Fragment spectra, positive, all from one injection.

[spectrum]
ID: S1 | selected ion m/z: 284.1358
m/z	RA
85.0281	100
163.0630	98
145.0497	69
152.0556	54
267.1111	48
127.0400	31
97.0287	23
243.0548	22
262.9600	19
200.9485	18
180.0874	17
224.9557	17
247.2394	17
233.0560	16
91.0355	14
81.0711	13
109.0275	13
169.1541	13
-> Low-mass fragments fit 81.0711 C6H9+. Eluted at 0.5 min.

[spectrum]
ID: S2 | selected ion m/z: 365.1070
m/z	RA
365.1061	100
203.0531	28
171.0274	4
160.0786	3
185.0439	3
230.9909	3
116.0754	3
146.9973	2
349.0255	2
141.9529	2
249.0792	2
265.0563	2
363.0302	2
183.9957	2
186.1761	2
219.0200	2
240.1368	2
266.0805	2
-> Tentative composition C12H22NaO11+. Class: Organooxygen compounds. Eluted at 0.3 min.
Assigned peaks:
- 185.0439: C8H9O5+ (loss of C4H13NaO6)
- 203.0531: C6H12NaO6+ (loss of C6H10O5)
- 265.0563: C9H13O9+ (loss of C3H9NaO2)

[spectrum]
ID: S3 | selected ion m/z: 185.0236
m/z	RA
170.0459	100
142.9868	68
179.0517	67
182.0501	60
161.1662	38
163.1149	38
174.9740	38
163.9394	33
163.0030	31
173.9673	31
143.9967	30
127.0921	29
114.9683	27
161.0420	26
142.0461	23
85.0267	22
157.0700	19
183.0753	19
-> Unknown. Eluted at 3.7 min.

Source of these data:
Organism: Citrus sinensis
Mass spectrometer: maXis 4G
Preparation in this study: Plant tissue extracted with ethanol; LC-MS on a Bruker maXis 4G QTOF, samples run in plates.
Material: Budwood
Hlb disease rating: 1
Strain: Hamlin
Genotype: rootstock: Swingle
Health: Survivor
Dataset: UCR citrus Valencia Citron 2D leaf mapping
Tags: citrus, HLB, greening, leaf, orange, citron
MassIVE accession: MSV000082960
